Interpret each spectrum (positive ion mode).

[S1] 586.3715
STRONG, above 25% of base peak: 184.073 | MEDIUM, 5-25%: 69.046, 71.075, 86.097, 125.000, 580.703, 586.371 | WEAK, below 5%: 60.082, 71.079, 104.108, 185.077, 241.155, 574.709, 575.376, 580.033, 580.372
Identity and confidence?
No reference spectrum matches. Formula: undetermined. By mass alone: 86.097 C5H12N+, 69.046 C3H5N2+. It comes off at 13.0 min.

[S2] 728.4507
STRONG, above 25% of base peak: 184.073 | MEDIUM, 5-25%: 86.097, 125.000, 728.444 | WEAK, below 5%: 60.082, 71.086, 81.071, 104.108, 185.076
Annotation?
Tentatively the lipid PS 32:4 (C38H66NO10P, [M+H]+). It comes off at 13.5 min.
Peak formulas, by exact mass: 86.097 C5H12N+

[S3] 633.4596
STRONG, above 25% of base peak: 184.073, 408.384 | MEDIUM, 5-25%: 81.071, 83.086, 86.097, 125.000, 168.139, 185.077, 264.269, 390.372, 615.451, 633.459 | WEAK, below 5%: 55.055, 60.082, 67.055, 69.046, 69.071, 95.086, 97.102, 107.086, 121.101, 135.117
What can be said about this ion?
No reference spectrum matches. Formula: undetermined. Losses from the precursor: H2O to 615.451. By mass alone: 86.097 C5H12N+, 83.086 C6H11+, 81.071 C6H9+. It comes off at 13.5 min.

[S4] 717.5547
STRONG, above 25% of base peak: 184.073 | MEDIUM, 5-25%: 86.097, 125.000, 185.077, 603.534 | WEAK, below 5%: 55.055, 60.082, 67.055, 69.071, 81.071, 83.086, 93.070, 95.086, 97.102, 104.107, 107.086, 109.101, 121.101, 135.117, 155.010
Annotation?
Best ion formula, uncertain: C39H78N2O7P+. It comes off at 13.4 min.
Peak formulas, by exact mass: 86.097 C5H12N+; 95.086 C7H11+

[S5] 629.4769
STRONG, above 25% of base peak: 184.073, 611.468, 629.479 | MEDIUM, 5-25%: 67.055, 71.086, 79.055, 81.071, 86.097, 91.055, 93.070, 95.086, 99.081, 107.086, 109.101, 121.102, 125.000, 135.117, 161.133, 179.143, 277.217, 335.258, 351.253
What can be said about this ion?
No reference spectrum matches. Formula: undetermined. Losses from the precursor: H2O to 611.468. By mass alone: 161.133 C12H17+, 135.117 C10H15+, 121.102 C9H13+, 109.101 C8H13+, 107.086 C8H11+, 99.081 C6H11O+, 95.086 C7H11+, 93.070 C7H9+, 91.055 C7H7+, 86.097 C5H12N+, 81.071 C6H9+, 79.055 C6H7+, 71.086 C5H11+, 67.055 C5H7+. It comes off at 13.4 min.

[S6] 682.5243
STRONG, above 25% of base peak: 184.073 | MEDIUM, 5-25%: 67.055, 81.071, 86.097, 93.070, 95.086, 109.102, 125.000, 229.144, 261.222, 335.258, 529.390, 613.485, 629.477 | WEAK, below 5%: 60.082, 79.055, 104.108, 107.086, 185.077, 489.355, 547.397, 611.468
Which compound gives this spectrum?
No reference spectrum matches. Formula: undetermined. By mass alone: 109.102 C8H13+, 95.086 C7H11+, 93.070 C7H9+, 86.097 C5H12N+, 81.071 C6H9+, 67.055 C5H7+. It comes off at 13.5 min.

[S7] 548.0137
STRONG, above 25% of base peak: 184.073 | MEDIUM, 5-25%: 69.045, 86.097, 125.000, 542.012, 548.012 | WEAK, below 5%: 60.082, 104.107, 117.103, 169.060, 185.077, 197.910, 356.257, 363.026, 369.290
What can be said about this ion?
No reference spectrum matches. Formula: undetermined. By mass alone: 86.097 C5H12N+, 69.045 C3H5N2+. It comes off at 13.0 min.

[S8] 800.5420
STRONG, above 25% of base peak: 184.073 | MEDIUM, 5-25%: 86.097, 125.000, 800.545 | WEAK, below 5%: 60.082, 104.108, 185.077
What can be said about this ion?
Ion C43H79NO10P+, likely [M+H]+ of C43H78NO10P; structure open. Likely class: Glycerophospholipids. It comes off at 13.0 min.
Peak formulas, by exact mass: 86.097 C5H12N+; 800.545 C43H79NO10P+ (precursor)

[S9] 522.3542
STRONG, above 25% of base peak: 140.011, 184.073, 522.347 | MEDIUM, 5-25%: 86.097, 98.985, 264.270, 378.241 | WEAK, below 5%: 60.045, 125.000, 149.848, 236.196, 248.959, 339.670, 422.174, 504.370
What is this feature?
Best ion formula, uncertain: C26H53NO7P+. Likely class: Glycerophospholipids. It comes off at 13.4 min.
Peak formulas, by exact mass: 86.097 C5H12N+; 98.985 H4O4P+; 140.011 C2H7NO4P+; 264.270 C18H34N+; 378.241 C18H37NO5P+

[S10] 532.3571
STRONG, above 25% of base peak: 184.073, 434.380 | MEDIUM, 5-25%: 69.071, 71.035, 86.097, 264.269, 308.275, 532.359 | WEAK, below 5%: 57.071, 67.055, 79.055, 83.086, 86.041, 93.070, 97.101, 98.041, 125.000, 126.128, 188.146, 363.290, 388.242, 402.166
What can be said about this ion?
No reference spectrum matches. Formula: undetermined. By mass alone: 86.097 C5H12N+, 69.071 C5H9+. It comes off at 13.0 min.

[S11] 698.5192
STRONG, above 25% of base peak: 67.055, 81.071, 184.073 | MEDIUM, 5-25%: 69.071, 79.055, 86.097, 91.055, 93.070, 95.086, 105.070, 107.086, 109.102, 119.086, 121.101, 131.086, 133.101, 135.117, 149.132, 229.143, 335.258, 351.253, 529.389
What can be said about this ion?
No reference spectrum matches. Formula: undetermined. By mass alone: 135.117 C10H15+, 133.101 C10H13+, 131.086 C10H11+, 121.101 C9H13+, 119.086 C9H11+, 109.102 C8H13+, 107.086 C8H11+, 105.070 C8H9+, 95.086 C7H11+, 93.070 C7H9+, 91.055 C7H7+, 86.097 C5H12N+, 81.071 C6H9+, 79.055 C6H7+, 69.071 C5H9+, 67.055 C5H7+. It comes off at 13.3 min.

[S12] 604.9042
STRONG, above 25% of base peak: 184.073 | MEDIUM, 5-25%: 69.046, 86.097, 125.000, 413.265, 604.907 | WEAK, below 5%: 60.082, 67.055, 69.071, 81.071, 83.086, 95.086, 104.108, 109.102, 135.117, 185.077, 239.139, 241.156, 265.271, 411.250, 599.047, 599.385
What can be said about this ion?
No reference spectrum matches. Formula: undetermined. By mass alone: 86.097 C5H12N+, 69.046 C3H5N2+. It comes off at 13.4 min.

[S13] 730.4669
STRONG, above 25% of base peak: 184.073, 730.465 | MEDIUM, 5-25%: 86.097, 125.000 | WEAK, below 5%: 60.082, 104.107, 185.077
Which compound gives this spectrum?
Ion C38H69NO10P+, likely [M+H]+ of C38H68NO10P; structure open. Likely class: Glycerophospholipids. It comes off at 13.3 min.
Peak formulas, by exact mass: 86.097 C5H12N+; 730.465 C38H69NO10P+ (precursor)

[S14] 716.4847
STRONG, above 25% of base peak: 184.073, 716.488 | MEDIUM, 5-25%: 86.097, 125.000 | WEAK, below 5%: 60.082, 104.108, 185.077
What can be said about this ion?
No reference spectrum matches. Tentative formulas, best first: C38H71NO9P+ (94% of fragment height). Top candidate: [M+H]+ of C38H70NO9P. By mass alone: 86.097 C5H12N+. It comes off at 13.1 min.

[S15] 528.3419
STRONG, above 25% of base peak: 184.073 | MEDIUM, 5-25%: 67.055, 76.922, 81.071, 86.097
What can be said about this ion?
The ion is C26H52NNaO6P+. Likely class: Sphingolipids. This scan alone may not settle the call. It comes off at 13.5 min.
Peak formulas, by exact mass: 67.055 C5H7+; 81.071 C6H9+; 86.097 C5H12N+

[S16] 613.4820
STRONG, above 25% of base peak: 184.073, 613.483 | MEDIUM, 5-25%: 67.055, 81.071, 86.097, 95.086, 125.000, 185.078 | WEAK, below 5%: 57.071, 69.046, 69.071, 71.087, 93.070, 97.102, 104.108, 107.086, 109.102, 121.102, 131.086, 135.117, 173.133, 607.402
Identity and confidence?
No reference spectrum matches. Formula: undetermined. By mass alone: 109.102 C8H13+, 95.086 C7H11+, 86.097 C5H12N+, 81.071 C6H9+, 67.055 C5H7+. It comes off at 13.5 min.

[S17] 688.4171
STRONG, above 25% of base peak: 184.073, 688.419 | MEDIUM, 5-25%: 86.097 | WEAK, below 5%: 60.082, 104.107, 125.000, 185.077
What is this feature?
Ion C35H63NO10P+, likely [M+H]+ of C35H62NO10P; structure open. It comes off at 13.0 min.
Peak formulas, by exact mass: 86.097 C5H12N+; 688.419 C35H63NO10P+ (precursor)

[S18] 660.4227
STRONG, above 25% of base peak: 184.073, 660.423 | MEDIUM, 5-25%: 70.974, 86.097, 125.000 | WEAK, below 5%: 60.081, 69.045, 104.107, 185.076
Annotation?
Tentatively the lipid PC 26:2;O2 (C34H64NO10P, [M+H-H2O]+). It comes off at 13.4 min.
Peak formulas, by exact mass: 86.097 C5H12N+; 660.423 C34H63NO9P+ (precursor)

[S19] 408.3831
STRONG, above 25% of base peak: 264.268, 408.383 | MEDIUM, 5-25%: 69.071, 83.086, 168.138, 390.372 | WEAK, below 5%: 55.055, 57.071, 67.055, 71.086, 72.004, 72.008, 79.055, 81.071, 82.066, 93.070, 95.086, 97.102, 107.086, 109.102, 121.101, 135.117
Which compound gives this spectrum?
The ion is C26H50NO2+. It comes off at 13.4 min.

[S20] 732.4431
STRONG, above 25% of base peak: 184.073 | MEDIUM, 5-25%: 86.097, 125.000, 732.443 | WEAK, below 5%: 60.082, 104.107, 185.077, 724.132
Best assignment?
Best ion formula, uncertain: C37H67NO11P+. It comes off at 13.1 min.
Peak formulas, by exact mass: 86.097 C5H12N+; 732.443 C37H67NO11P+ (precursor)

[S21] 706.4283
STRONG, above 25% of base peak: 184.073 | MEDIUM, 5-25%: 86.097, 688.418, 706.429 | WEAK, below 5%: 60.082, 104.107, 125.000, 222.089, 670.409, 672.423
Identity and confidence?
Best ion formula, uncertain: C35H65NO11P+. It comes off at 13.1 min.
Peak formulas, by exact mass: 86.097 C5H12N+; 706.429 C35H65NO11P+ (precursor)

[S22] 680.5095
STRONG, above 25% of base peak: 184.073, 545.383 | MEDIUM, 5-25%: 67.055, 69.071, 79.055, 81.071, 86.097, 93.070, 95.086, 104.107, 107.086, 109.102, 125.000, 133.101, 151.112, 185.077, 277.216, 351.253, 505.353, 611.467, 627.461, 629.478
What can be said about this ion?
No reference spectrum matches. Formula: undetermined. By mass alone: 133.101 C10H13+, 109.102 C8H13+, 107.086 C8H11+, 104.107 C5H14NO+, 95.086 C7H11+, 93.070 C7H9+, 86.097 C5H12N+, 81.071 C6H9+, 79.055 C6H7+, 69.071 C5H9+, 67.055 C5H7+. It comes off at 13.5 min.

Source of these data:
Mass spectrometer: Q Exactive
Run type: standard
Material: lipid standard mix
Method: reverse phase LC, Q Exactive, positive mode
Dataset: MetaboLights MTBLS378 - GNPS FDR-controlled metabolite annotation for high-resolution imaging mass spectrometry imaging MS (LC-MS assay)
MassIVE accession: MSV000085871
